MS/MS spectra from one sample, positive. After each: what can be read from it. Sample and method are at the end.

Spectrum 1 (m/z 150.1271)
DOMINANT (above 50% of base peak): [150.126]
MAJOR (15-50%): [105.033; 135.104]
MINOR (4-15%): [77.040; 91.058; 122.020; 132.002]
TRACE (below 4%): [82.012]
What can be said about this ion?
Tentative composition C10H16N+. This scan alone may not settle the call. Retention time: 1.8 min.

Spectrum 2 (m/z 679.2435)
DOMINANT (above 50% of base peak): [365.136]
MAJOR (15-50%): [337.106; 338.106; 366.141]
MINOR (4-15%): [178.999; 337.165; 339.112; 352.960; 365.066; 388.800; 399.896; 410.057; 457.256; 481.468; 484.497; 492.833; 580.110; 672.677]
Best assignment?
Tentative composition C35H35N8O5S+. This scan alone may not settle the call. Retention time: 1.8 min.
Ranked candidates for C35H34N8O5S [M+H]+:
19% [C-]#[N+]C(=Cc1cc2c(s1)-c1ccc(N(C)CCOC(=O)NCc3ccc(COc4nc(N)nc5nc[nH]c45)cc3)cc1C2(C)C)C(=O)OC
10% COC(=O)C(C#N)=Cc1cc2c(s1)-c1ccc(N(C)CCOC(=O)NCc3ccc(COc4nc(N)nc5nc[nH]c45)cc3)cc1C2(C)C
71% something else

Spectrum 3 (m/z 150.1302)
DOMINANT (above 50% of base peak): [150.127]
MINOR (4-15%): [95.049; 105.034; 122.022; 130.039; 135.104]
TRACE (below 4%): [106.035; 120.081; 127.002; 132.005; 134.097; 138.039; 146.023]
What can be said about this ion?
Tentative composition C10H16N+. Retention time: 2.0 min.

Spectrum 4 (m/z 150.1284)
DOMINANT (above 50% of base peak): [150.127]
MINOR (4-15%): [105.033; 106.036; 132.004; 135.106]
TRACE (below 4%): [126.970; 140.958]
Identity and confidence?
Tentative composition C10H16N+. Retention time: 2.0 min.

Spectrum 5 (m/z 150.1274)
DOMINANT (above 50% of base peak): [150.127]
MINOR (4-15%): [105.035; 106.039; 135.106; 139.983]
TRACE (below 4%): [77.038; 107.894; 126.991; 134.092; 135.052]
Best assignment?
Tentative composition C10H16N+. This scan alone may not settle the call. Retention time: 2.0 min.

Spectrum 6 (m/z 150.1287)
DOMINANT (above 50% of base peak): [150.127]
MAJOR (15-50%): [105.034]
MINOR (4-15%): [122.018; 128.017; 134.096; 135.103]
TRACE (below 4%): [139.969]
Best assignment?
Tentative composition C10H16N+. Retention time: 2.0 min.

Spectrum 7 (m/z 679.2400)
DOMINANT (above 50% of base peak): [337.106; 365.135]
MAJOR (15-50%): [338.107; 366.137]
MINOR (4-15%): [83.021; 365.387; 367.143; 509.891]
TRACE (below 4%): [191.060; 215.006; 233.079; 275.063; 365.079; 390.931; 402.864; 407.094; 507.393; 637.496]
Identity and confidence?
Tentative composition C35H35N8O5S+. This scan alone may not settle the call. Retention time: 2.1 min.
Ranked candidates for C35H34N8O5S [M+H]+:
14% [C-]#[N+]C(=Cc1cc2c(s1)-c1ccc(N(C)CCOC(=O)NCc3ccc(COc4nc(N)nc5nc[nH]c45)cc3)cc1C2(C)C)C(=O)OC
7% COC(=O)C(C#N)=Cc1cc2c(s1)-c1ccc(N(C)CCOC(=O)NCc3ccc(COc4nc(N)nc5nc[nH]c45)cc3)cc1C2(C)C
79% something else

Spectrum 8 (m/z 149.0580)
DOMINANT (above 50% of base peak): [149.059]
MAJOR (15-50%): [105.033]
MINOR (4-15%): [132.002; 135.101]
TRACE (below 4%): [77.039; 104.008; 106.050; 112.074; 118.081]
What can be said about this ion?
By mass alone: 77.039 C6H5+. Retention time: 2.2 min.

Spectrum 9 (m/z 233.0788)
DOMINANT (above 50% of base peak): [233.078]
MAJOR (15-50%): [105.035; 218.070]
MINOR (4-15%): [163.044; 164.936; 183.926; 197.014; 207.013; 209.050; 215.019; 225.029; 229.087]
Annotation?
Composition C11H14NaO4+; not identified further. This ion alone may not settle the call. Retention time: 2.3 min.

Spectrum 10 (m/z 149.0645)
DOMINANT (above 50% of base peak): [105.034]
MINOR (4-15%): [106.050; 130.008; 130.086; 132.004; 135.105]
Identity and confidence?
No confident match or formula. Retention time: 2.4 min.

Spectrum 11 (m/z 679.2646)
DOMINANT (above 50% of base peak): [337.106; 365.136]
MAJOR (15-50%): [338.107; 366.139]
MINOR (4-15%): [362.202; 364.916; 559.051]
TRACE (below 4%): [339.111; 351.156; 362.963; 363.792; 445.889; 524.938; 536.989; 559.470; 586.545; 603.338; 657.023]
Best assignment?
Candidate ion formulas, none certain: C39H39N2O9+ 0.09. Retention time: 2.4 min.

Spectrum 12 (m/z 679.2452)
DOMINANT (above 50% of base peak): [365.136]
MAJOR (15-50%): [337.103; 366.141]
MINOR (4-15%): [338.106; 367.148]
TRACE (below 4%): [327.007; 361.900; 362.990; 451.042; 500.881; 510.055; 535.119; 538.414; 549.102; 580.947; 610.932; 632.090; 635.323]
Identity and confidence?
Tentative composition C35H35N8O5S+. This scan alone may not settle the call. Retention time: 2.9 min.
Ranked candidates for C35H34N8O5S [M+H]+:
13% [C-]#[N+]C(=Cc1cc2c(s1)-c1ccc(N(C)CCOC(=O)NCc3ccc(COc4nc(N)nc5nc[nH]c45)cc3)cc1C2(C)C)C(=O)OC
7% COC(=O)C(C#N)=Cc1cc2c(s1)-c1ccc(N(C)CCOC(=O)NCc3ccc(COc4nc(N)nc5nc[nH]c45)cc3)cc1C2(C)C
80% something else

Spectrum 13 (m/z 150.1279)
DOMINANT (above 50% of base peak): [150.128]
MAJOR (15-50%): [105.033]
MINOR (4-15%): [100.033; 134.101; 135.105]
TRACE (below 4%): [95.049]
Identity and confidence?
Composition C10H16N+; not identified further. Retention time: 3.1 min.

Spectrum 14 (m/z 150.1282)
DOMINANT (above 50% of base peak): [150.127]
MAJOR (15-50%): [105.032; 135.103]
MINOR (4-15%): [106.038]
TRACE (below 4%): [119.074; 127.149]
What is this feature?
Tentative composition C10H16N+. This scan alone may not settle the call. Retention time: 3.1 min.

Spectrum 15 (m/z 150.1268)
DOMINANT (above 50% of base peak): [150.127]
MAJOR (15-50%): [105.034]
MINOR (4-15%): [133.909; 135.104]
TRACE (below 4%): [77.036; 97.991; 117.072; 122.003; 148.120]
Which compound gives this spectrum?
Composition C10H16N+; not identified further. This scan alone may not settle the call. Retention time: 3.3 min.

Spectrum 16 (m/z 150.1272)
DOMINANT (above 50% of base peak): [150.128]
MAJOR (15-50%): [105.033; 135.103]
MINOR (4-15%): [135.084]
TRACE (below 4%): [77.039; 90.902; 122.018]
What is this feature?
Tentative composition C10H16N+. This scan alone may not settle the call. Retention time: 3.4 min.

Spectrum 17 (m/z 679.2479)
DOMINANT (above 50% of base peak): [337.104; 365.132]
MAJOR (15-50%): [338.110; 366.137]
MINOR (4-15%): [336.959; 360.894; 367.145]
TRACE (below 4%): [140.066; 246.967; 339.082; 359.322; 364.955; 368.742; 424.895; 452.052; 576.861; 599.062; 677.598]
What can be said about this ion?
Tentative composition C35H35N8O5S+. This scan alone may not settle the call. Retention time: 3.4 min.
Ranked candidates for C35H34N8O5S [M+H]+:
22% [C-]#[N+]C(=Cc1cc2c(s1)-c1ccc(N(C)CCOC(=O)NCc3ccc(COc4nc(N)nc5nc[nH]c45)cc3)cc1C2(C)C)C(=O)OC
10% COC(=O)C(C#N)=Cc1cc2c(s1)-c1ccc(N(C)CCOC(=O)NCc3ccc(COc4nc(N)nc5nc[nH]c45)cc3)cc1C2(C)C
68% something else

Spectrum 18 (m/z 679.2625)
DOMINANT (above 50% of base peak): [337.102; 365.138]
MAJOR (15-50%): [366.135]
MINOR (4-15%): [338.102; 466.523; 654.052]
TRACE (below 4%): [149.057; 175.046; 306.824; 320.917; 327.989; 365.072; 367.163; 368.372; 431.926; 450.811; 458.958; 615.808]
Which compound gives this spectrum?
Candidate ion formulas, none certain: C37H40N2NaO9+ 0.13. Retention time: 3.5 min.

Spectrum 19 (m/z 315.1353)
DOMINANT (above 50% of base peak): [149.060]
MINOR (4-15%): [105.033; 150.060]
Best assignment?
Candidate ion formulas, none certain: C15H24O5P+ 0.46. Retention time: 3.6 min.

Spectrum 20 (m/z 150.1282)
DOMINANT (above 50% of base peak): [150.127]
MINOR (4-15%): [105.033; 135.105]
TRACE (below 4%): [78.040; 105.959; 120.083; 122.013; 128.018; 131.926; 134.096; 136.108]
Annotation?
Composition C10H16N+; not identified further. This scan alone may not settle the call. Retention time: 3.9 min.

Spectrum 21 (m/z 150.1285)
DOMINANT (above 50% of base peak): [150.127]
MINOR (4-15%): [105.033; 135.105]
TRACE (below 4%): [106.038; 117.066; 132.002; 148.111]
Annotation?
Tentative composition C10H16N+. Retention time: 4.0 min.

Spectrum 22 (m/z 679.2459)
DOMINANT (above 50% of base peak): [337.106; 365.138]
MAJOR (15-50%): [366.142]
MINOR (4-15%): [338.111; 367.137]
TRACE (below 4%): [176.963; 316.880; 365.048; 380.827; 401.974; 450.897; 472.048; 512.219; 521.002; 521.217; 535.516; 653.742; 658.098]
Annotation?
Tentative composition C35H35N8O5S+. This scan alone may not settle the call. Retention time: 4.1 min.
Annotated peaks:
367.137 C22H23O3S+
Ranked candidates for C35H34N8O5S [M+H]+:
13% [C-]#[N+]C(=Cc1cc2c(s1)-c1ccc(N(C)CCOC(=O)NCc3ccc(COc4nc(N)nc5nc[nH]c45)cc3)cc1C2(C)C)C(=O)OC
6% COC(=O)C(C#N)=Cc1cc2c(s1)-c1ccc(N(C)CCOC(=O)NCc3ccc(COc4nc(N)nc5nc[nH]c45)cc3)cc1C2(C)C
81% something else

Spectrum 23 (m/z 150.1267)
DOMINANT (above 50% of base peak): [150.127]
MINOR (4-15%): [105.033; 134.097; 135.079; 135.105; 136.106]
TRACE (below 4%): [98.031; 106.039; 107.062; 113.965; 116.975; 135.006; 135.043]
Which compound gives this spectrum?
Tentative composition C10H16N+. This scan alone may not settle the call. Retention time: 4.2 min.

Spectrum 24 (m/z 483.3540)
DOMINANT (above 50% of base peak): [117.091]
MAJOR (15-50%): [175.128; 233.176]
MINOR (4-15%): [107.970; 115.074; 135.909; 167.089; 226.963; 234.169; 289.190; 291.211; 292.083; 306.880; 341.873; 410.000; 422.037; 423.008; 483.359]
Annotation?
Tentatively PPG (8), CC(O)COC(C)COC(C)COC(C)COC(C)COC(C)COC(C)COC(C)CO (C24H50O9, [M+H]+). Retention time: 4.3 min.
Annotated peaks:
117.091 C6H13O2+
Ranked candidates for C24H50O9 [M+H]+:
60% PPG (8), CC(O)COC(C)COC(C)COC(C)COC(C)COC(C)COC(C)COC(C)CO
40% something else

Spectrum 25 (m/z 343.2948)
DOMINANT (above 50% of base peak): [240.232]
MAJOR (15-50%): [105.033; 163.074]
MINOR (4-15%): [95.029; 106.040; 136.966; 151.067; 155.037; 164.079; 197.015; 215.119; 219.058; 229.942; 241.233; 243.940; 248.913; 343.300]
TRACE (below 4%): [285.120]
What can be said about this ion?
Tentative composition C19H39N2O3+. This scan alone may not settle the call. Retention time: 4.5 min.
Annotated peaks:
240.232 C15H30NO+ (loss of C4H9NO2)
105.033 C7H5O+

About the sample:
Instrument: maXis
Run type: blank
Project: Danone fermentation study
Keywords: fecal, fermentation, fermented foods
